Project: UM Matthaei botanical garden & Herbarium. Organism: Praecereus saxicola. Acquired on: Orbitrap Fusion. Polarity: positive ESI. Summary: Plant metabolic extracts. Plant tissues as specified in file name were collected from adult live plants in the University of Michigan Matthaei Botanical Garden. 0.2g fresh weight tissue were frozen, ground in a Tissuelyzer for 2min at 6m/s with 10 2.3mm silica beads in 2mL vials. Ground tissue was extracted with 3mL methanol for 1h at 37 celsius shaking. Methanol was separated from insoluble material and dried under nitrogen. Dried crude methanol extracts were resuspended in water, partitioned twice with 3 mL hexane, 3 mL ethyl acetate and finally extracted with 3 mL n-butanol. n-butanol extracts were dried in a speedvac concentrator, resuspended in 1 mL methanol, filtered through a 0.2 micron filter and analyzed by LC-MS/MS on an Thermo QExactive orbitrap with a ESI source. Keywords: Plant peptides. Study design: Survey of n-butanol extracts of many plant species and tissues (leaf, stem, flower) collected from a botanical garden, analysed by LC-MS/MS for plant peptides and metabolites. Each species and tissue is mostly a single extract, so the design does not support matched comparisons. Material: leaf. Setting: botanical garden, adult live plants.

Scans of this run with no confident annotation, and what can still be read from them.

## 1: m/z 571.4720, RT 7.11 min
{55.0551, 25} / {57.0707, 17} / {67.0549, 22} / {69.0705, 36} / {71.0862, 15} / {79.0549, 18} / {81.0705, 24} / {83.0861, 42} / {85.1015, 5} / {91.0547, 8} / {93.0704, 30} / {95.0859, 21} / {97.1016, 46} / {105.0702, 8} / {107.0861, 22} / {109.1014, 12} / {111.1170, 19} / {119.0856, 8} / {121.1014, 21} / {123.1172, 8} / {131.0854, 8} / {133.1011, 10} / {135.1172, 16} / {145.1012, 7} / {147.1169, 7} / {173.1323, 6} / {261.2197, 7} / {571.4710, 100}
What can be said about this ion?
Best ion formula, uncertain: C37H63O4+.
Assigned peaks: 55.0551 C4H7+ | 57.0707 C4H9+ | 67.0549 C5H7+ | 69.0705 C5H9+ | 71.0862 C5H11+ | 79.0549 C6H7+ | 81.0705 C6H9+ | 83.0861 C6H11+ | 85.1015 C6H13+ | 91.0547 C7H7+ | 93.0704 C7H9+ | 95.0859 C7H11+ | 97.1016 C7H13+ | 105.0702 C8H9+ | 107.0861 C8H11+ | 109.1014 C8H13+ | 111.1170 C8H15+ | 119.0856 C9H11+ | 121.1014 C9H13+ | 123.1172 C9H15+ | 131.0854 C10H11+ | 133.1011 C10H13+ | 135.1172 C10H15+ | 145.1012 C11H13+ | 147.1169 C11H15+ | 173.1323 C13H17+ | 571.4710 precursor

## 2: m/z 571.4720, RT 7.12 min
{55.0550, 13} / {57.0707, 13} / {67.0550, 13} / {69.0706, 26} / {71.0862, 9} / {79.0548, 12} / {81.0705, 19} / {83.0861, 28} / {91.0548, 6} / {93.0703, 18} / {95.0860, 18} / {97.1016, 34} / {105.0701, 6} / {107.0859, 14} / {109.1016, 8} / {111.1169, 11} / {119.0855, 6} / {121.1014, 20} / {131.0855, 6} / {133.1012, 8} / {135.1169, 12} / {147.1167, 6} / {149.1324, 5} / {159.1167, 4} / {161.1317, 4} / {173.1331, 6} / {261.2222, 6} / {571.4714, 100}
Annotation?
Best ion formula, uncertain: C37H63O4+.
Assigned peaks: 55.0550 C4H7+ | 57.0707 C4H9+ | 67.0550 C5H7+ | 69.0706 C5H9+ | 71.0862 C5H11+ | 79.0548 C6H7+ | 81.0705 C6H9+ | 83.0861 C6H11+ | 91.0548 C7H7+ | 93.0703 C7H9+ | 95.0860 C7H11+ | 97.1016 C7H13+ | 105.0701 C8H9+ | 107.0859 C8H11+ | 109.1016 C8H13+ | 111.1169 C8H15+ | 119.0855 C9H11+ | 121.1014 C9H13+ | 131.0855 C10H11+ | 133.1012 C10H13+ | 135.1169 C10H15+ | 147.1167 C11H15+ | 149.1324 C11H17+ | 159.1167 C12H15+ | 161.1317 C12H17+ | 173.1331 C13H17+ | 261.2222 C18H29O+ | 571.4714 precursor

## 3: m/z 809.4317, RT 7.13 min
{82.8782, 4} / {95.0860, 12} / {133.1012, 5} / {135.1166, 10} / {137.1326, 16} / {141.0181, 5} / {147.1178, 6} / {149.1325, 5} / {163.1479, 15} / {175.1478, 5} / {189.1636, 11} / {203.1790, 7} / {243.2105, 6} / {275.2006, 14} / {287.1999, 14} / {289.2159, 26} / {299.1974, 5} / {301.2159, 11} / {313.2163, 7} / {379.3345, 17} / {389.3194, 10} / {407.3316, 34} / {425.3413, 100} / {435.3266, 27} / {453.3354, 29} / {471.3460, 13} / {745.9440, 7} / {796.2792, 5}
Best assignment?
Tentatively CC1(C)CCC2(C(=O)O)CCC3(C)C(=CCC4C5(C)CCC(OC6OC(C(=O)O)C(O)C(O)C6OC6OC(CO)C(O)C(O)C6O)C(C)(C=O)C5CCC43C)C2C1 or a related isomer (C42H64O15, [M+H]+). Estimated probability 0.51.
Assigned peaks: 95.0860 C7H11+ | 133.1012 C10H13+ | 135.1166 C10H15+ | 137.1326 C10H17+ | 141.0181 C6H5O4+ | 147.1178 C11H15+ | 149.1325 C11H17+ | 163.1479 C12H19+ | 175.1478 C13H19+ | 189.1636 C14H21+ | 203.1790 C15H23+ | 243.2105 C18H27+ | 275.2006 C18H27O2+ | 287.1999 C19H27O2+ | 289.2159 C19H29O2+ | 301.2159 C20H29O2+ | 313.2163 C21H29O2+ | 389.3194 C29H41+ | 407.3316 C29H43O+ | 425.3413 C29H45O2+ | 435.3266 C30H43O2+ | 453.3354 C30H45O3+ | 471.3460 C30H47O4+

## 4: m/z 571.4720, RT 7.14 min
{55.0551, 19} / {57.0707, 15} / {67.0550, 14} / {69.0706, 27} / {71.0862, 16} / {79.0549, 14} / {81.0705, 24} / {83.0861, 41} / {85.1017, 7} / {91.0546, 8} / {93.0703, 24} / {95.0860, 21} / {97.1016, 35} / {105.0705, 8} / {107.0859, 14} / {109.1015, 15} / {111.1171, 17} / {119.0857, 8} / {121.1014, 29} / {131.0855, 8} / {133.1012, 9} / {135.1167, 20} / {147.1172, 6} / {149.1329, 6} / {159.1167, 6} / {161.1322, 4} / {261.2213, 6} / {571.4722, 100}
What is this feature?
Best ion formula, uncertain: C37H63O4+.
Assigned peaks: 55.0551 C4H7+ | 57.0707 C4H9+ | 67.0550 C5H7+ | 69.0706 C5H9+ | 71.0862 C5H11+ | 79.0549 C6H7+ | 81.0705 C6H9+ | 83.0861 C6H11+ | 85.1017 C6H13+ | 91.0546 C7H7+ | 93.0703 C7H9+ | 95.0860 C7H11+ | 97.1016 C7H13+ | 105.0705 C8H9+ | 107.0859 C8H11+ | 109.1015 C8H13+ | 111.1171 C8H15+ | 119.0857 C9H11+ | 121.1014 C9H13+ | 131.0855 C10H11+ | 133.1012 C10H13+ | 135.1167 C10H15+ | 147.1172 C11H15+ | 149.1329 C11H17+ | 159.1167 C12H15+ | 161.1322 C12H17+ | 261.2213 C18H29O+ | 571.4722 precursor

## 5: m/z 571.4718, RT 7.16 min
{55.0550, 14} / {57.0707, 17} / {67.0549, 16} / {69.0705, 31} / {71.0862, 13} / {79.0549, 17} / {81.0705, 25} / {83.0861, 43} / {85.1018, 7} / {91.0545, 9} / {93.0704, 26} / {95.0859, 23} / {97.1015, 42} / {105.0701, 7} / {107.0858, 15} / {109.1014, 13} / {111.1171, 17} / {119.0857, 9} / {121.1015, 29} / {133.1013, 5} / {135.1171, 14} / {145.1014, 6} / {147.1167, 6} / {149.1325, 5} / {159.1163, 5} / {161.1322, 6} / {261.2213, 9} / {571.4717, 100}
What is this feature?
Best ion formula, uncertain: C37H63O4+.
Assigned peaks: 55.0550 C4H7+ | 57.0707 C4H9+ | 67.0549 C5H7+ | 69.0705 C5H9+ | 71.0862 C5H11+ | 79.0549 C6H7+ | 81.0705 C6H9+ | 83.0861 C6H11+ | 85.1018 C6H13+ | 91.0545 C7H7+ | 93.0704 C7H9+ | 95.0859 C7H11+ | 97.1015 C7H13+ | 105.0701 C8H9+ | 107.0858 C8H11+ | 109.1014 C8H13+ | 111.1171 C8H15+ | 119.0857 C9H11+ | 121.1015 C9H13+ | 133.1013 C10H13+ | 135.1171 C10H15+ | 145.1014 C11H13+ | 147.1167 C11H15+ | 149.1325 C11H17+ | 159.1163 C12H15+ | 161.1322 C12H17+ | 261.2213 C18H29O+ | 571.4717 precursor

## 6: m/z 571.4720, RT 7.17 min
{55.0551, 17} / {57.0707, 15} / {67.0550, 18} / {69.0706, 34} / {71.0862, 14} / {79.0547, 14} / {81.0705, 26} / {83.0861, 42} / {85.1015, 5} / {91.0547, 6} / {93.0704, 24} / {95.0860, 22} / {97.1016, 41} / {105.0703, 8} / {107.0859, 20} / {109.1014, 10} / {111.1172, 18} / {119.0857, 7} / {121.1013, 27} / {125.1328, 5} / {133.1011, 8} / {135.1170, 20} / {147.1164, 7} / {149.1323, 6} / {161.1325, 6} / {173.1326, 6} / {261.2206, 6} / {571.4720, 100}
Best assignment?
Best ion formula, uncertain: C37H63O4+.
Assigned peaks: 55.0551 C4H7+ | 57.0707 C4H9+ | 67.0550 C5H7+ | 69.0706 C5H9+ | 71.0862 C5H11+ | 79.0547 C6H7+ | 81.0705 C6H9+ | 83.0861 C6H11+ | 85.1015 C6H13+ | 91.0547 C7H7+ | 93.0704 C7H9+ | 95.0860 C7H11+ | 97.1016 C7H13+ | 105.0703 C8H9+ | 107.0859 C8H11+ | 109.1014 C8H13+ | 111.1172 C8H15+ | 119.0857 C9H11+ | 121.1013 C9H13+ | 125.1328 C9H17+ | 133.1011 C10H13+ | 135.1170 C10H15+ | 147.1164 C11H15+ | 149.1323 C11H17+ | 161.1325 C12H17+ | 173.1326 C13H17+ | 261.2206 C18H29O+ | 571.4720 precursor

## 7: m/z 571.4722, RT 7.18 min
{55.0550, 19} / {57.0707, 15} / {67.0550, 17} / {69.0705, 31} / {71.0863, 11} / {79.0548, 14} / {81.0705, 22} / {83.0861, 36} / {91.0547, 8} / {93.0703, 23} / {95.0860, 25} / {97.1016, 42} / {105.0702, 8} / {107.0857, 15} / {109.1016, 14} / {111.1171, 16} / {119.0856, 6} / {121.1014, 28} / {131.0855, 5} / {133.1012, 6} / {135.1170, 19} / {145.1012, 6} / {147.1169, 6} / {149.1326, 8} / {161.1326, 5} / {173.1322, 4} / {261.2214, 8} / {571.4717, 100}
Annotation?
Best ion formula, uncertain: C37H63O4+.
Assigned peaks: 55.0550 C4H7+ | 57.0707 C4H9+ | 67.0550 C5H7+ | 69.0705 C5H9+ | 71.0863 C5H11+ | 79.0548 C6H7+ | 81.0705 C6H9+ | 83.0861 C6H11+ | 91.0547 C7H7+ | 93.0703 C7H9+ | 95.0860 C7H11+ | 97.1016 C7H13+ | 105.0702 C8H9+ | 107.0857 C8H11+ | 109.1016 C8H13+ | 111.1171 C8H15+ | 119.0856 C9H11+ | 121.1014 C9H13+ | 131.0855 C10H11+ | 133.1012 C10H13+ | 135.1170 C10H15+ | 145.1012 C11H13+ | 147.1169 C11H15+ | 149.1326 C11H17+ | 161.1326 C12H17+ | 173.1322 C13H17+ | 261.2214 C18H29O+ | 571.4717 precursor

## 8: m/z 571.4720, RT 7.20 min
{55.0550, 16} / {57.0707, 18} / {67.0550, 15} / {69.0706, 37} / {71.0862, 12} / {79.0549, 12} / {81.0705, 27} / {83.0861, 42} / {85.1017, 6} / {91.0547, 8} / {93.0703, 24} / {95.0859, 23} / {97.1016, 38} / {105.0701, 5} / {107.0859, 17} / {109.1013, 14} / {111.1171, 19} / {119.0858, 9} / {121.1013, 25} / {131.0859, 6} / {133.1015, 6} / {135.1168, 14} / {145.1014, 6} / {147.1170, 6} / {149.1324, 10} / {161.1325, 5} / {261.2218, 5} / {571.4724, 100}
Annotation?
Best ion formula, uncertain: C37H63O4+.
Assigned peaks: 55.0550 C4H7+ | 57.0707 C4H9+ | 67.0550 C5H7+ | 69.0706 C5H9+ | 71.0862 C5H11+ | 79.0549 C6H7+ | 81.0705 C6H9+ | 83.0861 C6H11+ | 85.1017 C6H13+ | 91.0547 C7H7+ | 93.0703 C7H9+ | 95.0859 C7H11+ | 97.1016 C7H13+ | 105.0701 C8H9+ | 107.0859 C8H11+ | 109.1013 C8H13+ | 111.1171 C8H15+ | 119.0858 C9H11+ | 121.1013 C9H13+ | 131.0859 C10H11+ | 133.1015 C10H13+ | 135.1168 C10H15+ | 145.1014 C11H13+ | 147.1170 C11H15+ | 149.1324 C11H17+ | 161.1325 C12H17+ | 261.2218 C18H29O+ | 571.4724 precursor

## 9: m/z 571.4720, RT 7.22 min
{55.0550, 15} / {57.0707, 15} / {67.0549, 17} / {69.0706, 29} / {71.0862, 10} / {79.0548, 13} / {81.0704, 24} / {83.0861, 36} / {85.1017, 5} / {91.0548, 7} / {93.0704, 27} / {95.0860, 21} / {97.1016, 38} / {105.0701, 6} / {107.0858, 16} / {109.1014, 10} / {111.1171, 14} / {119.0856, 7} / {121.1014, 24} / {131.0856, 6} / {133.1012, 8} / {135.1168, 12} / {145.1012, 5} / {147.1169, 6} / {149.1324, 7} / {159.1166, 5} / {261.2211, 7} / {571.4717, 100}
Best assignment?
Best ion formula, uncertain: C37H63O4+.
Assigned peaks: 55.0550 C4H7+ | 57.0707 C4H9+ | 67.0549 C5H7+ | 69.0706 C5H9+ | 71.0862 C5H11+ | 79.0548 C6H7+ | 81.0704 C6H9+ | 83.0861 C6H11+ | 85.1017 C6H13+ | 91.0548 C7H7+ | 93.0704 C7H9+ | 95.0860 C7H11+ | 97.1016 C7H13+ | 105.0701 C8H9+ | 107.0858 C8H11+ | 109.1014 C8H13+ | 111.1171 C8H15+ | 119.0856 C9H11+ | 121.1014 C9H13+ | 131.0856 C10H11+ | 133.1012 C10H13+ | 135.1168 C10H15+ | 145.1012 C11H13+ | 147.1169 C11H15+ | 149.1324 C11H17+ | 159.1166 C12H15+ | 261.2211 C18H29O+ | 571.4717 precursor

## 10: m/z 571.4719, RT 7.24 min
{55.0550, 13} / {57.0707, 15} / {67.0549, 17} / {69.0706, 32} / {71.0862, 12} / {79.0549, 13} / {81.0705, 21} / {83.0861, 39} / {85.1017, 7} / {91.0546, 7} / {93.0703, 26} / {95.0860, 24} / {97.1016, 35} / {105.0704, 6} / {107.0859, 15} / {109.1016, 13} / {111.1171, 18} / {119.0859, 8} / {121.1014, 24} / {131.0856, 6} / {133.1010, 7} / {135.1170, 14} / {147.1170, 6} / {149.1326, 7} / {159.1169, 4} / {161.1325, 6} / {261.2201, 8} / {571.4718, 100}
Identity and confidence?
Best ion formula, uncertain: C37H63O4+.
Assigned peaks: 55.0550 C4H7+ | 57.0707 C4H9+ | 67.0549 C5H7+ | 69.0706 C5H9+ | 71.0862 C5H11+ | 79.0549 C6H7+ | 81.0705 C6H9+ | 83.0861 C6H11+ | 85.1017 C6H13+ | 91.0546 C7H7+ | 93.0703 C7H9+ | 95.0860 C7H11+ | 97.1016 C7H13+ | 105.0704 C8H9+ | 107.0859 C8H11+ | 109.1016 C8H13+ | 111.1171 C8H15+ | 119.0859 C9H11+ | 121.1014 C9H13+ | 131.0856 C10H11+ | 133.1010 C10H13+ | 135.1170 C10H15+ | 147.1170 C11H15+ | 149.1326 C11H17+ | 159.1169 C12H15+ | 161.1325 C12H17+ | 571.4718 precursor

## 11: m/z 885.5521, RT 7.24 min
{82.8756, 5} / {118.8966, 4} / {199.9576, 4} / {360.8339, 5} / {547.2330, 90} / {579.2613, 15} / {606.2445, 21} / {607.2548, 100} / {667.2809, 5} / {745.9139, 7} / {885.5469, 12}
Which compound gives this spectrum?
Tentatively Pheophytin-b, C=Cc1c(C)c2cc3nc(c4c5[nH]c(cc6nc(cc1[nH]2)C(C=O)=C6CC)c(C)c5C(=O)C4C(=O)OC)C(CCC(=O)OCC=C(C)CCCC(C)CCCC(C)CCCC(C)C)C3C or a related isomer (C55H72N4O6, [M+H]+). Likely class: Tetrapyrroles and derivatives. Estimated probability 0.65.
Assigned peaks: 547.2330 C33H31N4O4+ | 579.2613 C34H35N4O5+ | 607.2548 C35H35N4O6+ | 885.5469 precursor
Possible structures for C55H72N4O6 [M+H]+ (probability): Pheophytin-b, C=Cc1c(C)c2cc3nc(c4c5[nH]c(cc6nc(cc1[nH]2)C(C=O)=C6CC)c(C)c5C(=O)C4C(=O)OC)C(CCC(=O)OCC=C(C)CCCC(C)CCCC(C)CCCC(C)C)C3C 65% | something else 35%

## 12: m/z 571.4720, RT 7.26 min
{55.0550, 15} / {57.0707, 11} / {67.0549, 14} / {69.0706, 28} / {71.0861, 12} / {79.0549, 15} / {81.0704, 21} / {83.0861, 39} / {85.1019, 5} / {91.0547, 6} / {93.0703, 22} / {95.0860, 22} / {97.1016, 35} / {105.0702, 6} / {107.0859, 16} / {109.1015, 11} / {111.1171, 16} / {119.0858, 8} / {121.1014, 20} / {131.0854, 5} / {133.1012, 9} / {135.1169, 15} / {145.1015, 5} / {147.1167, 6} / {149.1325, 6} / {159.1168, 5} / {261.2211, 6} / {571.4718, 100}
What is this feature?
Best ion formula, uncertain: C37H63O4+.
Assigned peaks: 55.0550 C4H7+ | 57.0707 C4H9+ | 67.0549 C5H7+ | 69.0706 C5H9+ | 71.0861 C5H11+ | 79.0549 C6H7+ | 81.0704 C6H9+ | 83.0861 C6H11+ | 85.1019 C6H13+ | 91.0547 C7H7+ | 93.0703 C7H9+ | 95.0860 C7H11+ | 97.1016 C7H13+ | 105.0702 C8H9+ | 107.0859 C8H11+ | 109.1015 C8H13+ | 111.1171 C8H15+ | 119.0858 C9H11+ | 121.1014 C9H13+ | 131.0854 C10H11+ | 133.1012 C10H13+ | 135.1169 C10H15+ | 145.1015 C11H13+ | 147.1167 C11H15+ | 149.1325 C11H17+ | 159.1168 C12H15+ | 261.2211 C18H29O+ | 571.4718 precursor

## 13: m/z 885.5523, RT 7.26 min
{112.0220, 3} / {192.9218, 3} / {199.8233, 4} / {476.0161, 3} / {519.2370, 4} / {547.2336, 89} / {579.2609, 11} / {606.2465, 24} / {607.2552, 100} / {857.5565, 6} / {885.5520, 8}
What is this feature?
Tentatively Pheophytin-b, C=Cc1c(C)c2cc3nc(c4c5[nH]c(cc6nc(cc1[nH]2)C(C=O)=C6CC)c(C)c5C(=O)C4C(=O)OC)C(CCC(=O)OCC=C(C)CCCC(C)CCCC(C)CCCC(C)C)C3C or a related isomer (C55H72N4O6, [M+H]+). Likely class: Tetrapyrroles and derivatives. Estimated probability 0.67.
Assigned peaks: 547.2336 C33H31N4O4+ | 579.2609 C34H35N4O5+ | 606.2465 C35H34N4O6+• | 607.2552 C35H35N4O6+ | 857.5565 C54H73N4O5+ (CO lost) | 885.5520 precursor
Possible structures for C55H72N4O6 [M+H]+ (probability): Pheophytin-b, C=Cc1c(C)c2cc3nc(c4c5[nH]c(cc6nc(cc1[nH]2)C(C=O)=C6CC)c(C)c5C(=O)C4C(=O)OC)C(CCC(=O)OCC=C(C)CCCC(C)CCCC(C)CCCC(C)C)C3C 67% | something else 33%

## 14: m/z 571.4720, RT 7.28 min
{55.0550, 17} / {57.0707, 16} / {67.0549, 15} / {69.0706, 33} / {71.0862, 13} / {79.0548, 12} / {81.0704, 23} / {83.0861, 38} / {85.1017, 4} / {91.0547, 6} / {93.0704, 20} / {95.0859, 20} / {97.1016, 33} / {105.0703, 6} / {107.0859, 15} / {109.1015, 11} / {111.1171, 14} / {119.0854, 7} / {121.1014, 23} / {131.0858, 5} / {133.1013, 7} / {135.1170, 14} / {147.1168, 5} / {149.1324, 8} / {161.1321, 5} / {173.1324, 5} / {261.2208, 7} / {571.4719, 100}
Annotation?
Best ion formula, uncertain: C37H63O4+.
Assigned peaks: 55.0550 C4H7+ | 57.0707 C4H9+ | 67.0549 C5H7+ | 69.0706 C5H9+ | 71.0862 C5H11+ | 79.0548 C6H7+ | 81.0704 C6H9+ | 83.0861 C6H11+ | 85.1017 C6H13+ | 91.0547 C7H7+ | 93.0704 C7H9+ | 95.0859 C7H11+ | 97.1016 C7H13+ | 105.0703 C8H9+ | 107.0859 C8H11+ | 109.1015 C8H13+ | 111.1171 C8H15+ | 119.0854 C9H11+ | 121.1014 C9H13+ | 131.0858 C10H11+ | 133.1013 C10H13+ | 135.1170 C10H15+ | 147.1168 C11H15+ | 149.1324 C11H17+ | 161.1321 C12H17+ | 173.1324 C13H17+ | 261.2208 C18H29O+ | 571.4719 precursor

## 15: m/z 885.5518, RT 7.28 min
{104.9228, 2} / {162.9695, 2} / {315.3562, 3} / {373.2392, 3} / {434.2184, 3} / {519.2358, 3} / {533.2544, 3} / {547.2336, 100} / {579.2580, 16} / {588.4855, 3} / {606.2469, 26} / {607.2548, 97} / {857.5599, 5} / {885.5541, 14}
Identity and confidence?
Tentatively Pheophytin-b, C=Cc1c(C)c2cc3nc(c4c5[nH]c(cc6nc(cc1[nH]2)C(C=O)=C6CC)c(C)c5C(=O)C4C(=O)OC)C(CCC(=O)OCC=C(C)CCCC(C)CCCC(C)CCCC(C)C)C3C or a related isomer (C55H72N4O6, [M+H]+). Likely class: Tetrapyrroles and derivatives. Estimated probability 0.66.
Assigned peaks: 547.2336 C33H31N4O4+ | 606.2469 C35H34N4O6+• | 607.2548 C35H35N4O6+ | 857.5599 C54H73N4O5+ (CO lost) | 885.5541 precursor
Possible structures for C55H72N4O6 [M+H]+ (probability): Pheophytin-b, C=Cc1c(C)c2cc3nc(c4c5[nH]c(cc6nc(cc1[nH]2)C(C=O)=C6CC)c(C)c5C(=O)C4C(=O)OC)C(CCC(=O)OCC=C(C)CCCC(C)CCCC(C)CCCC(C)C)C3C 66% | something else 34%

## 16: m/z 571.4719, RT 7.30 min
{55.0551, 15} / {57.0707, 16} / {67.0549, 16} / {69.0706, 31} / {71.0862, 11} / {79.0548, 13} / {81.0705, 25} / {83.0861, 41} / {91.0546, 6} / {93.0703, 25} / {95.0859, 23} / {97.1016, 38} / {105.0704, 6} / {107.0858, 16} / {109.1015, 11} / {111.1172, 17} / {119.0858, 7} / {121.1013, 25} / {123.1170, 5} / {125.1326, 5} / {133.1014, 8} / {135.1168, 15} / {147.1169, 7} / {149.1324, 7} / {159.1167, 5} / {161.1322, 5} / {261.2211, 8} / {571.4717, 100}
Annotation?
Best ion formula, uncertain: C37H63O4+.
Assigned peaks: 55.0551 C4H7+ | 57.0707 C4H9+ | 67.0549 C5H7+ | 69.0706 C5H9+ | 71.0862 C5H11+ | 79.0548 C6H7+ | 81.0705 C6H9+ | 83.0861 C6H11+ | 91.0546 C7H7+ | 93.0703 C7H9+ | 95.0859 C7H11+ | 97.1016 C7H13+ | 105.0704 C8H9+ | 107.0858 C8H11+ | 109.1015 C8H13+ | 111.1172 C8H15+ | 119.0858 C9H11+ | 121.1013 C9H13+ | 123.1170 C9H15+ | 125.1326 C9H17+ | 133.1014 C10H13+ | 135.1168 C10H15+ | 147.1169 C11H15+ | 149.1324 C11H17+ | 159.1167 C12H15+ | 161.1322 C12H17+ | 261.2211 C18H29O+ | 571.4717 precursor

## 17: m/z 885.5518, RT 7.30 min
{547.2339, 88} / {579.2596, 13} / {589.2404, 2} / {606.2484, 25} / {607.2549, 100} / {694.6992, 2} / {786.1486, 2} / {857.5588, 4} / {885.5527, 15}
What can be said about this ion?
Tentatively Pheophytin-b, C=Cc1c(C)c2cc3nc(c4c5[nH]c(cc6nc(cc1[nH]2)C(C=O)=C6CC)c(C)c5C(=O)C4C(=O)OC)C(CCC(=O)OCC=C(C)CCCC(C)CCCC(C)CCCC(C)C)C3C or a related isomer (C55H72N4O6, [M+H]+). Likely class: Tetrapyrroles and derivatives. Estimated probability 0.66.
Assigned peaks: 547.2339 C33H31N4O4+ | 579.2596 C34H35N4O5+ | 606.2484 C35H34N4O6+• | 607.2549 C35H35N4O6+ | 857.5588 C54H73N4O5+ (CO lost) | 885.5527 precursor
Possible structures for C55H72N4O6 [M+H]+ (probability): Pheophytin-b, C=Cc1c(C)c2cc3nc(c4c5[nH]c(cc6nc(cc1[nH]2)C(C=O)=C6CC)c(C)c5C(=O)C4C(=O)OC)C(CCC(=O)OCC=C(C)CCCC(C)CCCC(C)CCCC(C)C)C3C 66% | something else 34%

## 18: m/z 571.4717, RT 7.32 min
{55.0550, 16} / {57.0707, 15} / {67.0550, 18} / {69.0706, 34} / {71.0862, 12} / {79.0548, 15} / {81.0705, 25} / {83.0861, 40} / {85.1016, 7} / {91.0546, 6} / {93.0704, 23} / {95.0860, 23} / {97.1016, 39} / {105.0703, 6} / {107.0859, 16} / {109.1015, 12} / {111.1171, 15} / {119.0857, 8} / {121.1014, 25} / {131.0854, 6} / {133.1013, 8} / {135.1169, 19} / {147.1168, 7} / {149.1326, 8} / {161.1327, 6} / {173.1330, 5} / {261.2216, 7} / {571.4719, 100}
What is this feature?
Best ion formula, uncertain: C37H63O4+.
Assigned peaks: 55.0550 C4H7+ | 57.0707 C4H9+ | 67.0550 C5H7+ | 69.0706 C5H9+ | 71.0862 C5H11+ | 79.0548 C6H7+ | 81.0705 C6H9+ | 83.0861 C6H11+ | 85.1016 C6H13+ | 91.0546 C7H7+ | 93.0704 C7H9+ | 95.0860 C7H11+ | 97.1016 C7H13+ | 105.0703 C8H9+ | 107.0859 C8H11+ | 109.1015 C8H13+ | 111.1171 C8H15+ | 119.0857 C9H11+ | 121.1014 C9H13+ | 131.0854 C10H11+ | 133.1013 C10H13+ | 135.1169 C10H15+ | 147.1168 C11H15+ | 149.1326 C11H17+ | 161.1327 C12H17+ | 173.1330 C13H17+ | 261.2216 C18H29O+ | 571.4719 precursor

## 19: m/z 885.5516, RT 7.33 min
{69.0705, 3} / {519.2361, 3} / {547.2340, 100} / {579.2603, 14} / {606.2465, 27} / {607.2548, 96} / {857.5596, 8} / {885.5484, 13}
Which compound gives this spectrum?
Tentatively Pheophytin-b, C=Cc1c(C)c2cc3nc(c4c5[nH]c(cc6nc(cc1[nH]2)C(C=O)=C6CC)c(C)c5C(=O)C4C(=O)OC)C(CCC(=O)OCC=C(C)CCCC(C)CCCC(C)CCCC(C)C)C3C or a related isomer (C55H72N4O6, [M+H]+). Likely class: Tetrapyrroles and derivatives. Estimated probability 0.67.
Assigned peaks: 547.2340 C33H31N4O4+ | 579.2603 C34H35N4O5+ | 606.2465 C35H34N4O6+• | 607.2548 C35H35N4O6+ | 857.5596 C54H73N4O5+ (CO lost) | 885.5484 precursor
Possible structures for C55H72N4O6 [M+H]+ (probability): Pheophytin-b, C=Cc1c(C)c2cc3nc(c4c5[nH]c(cc6nc(cc1[nH]2)C(C=O)=C6CC)c(C)c5C(=O)C4C(=O)OC)C(CCC(=O)OCC=C(C)CCCC(C)CCCC(C)CCCC(C)C)C3C 67% | something else 33%
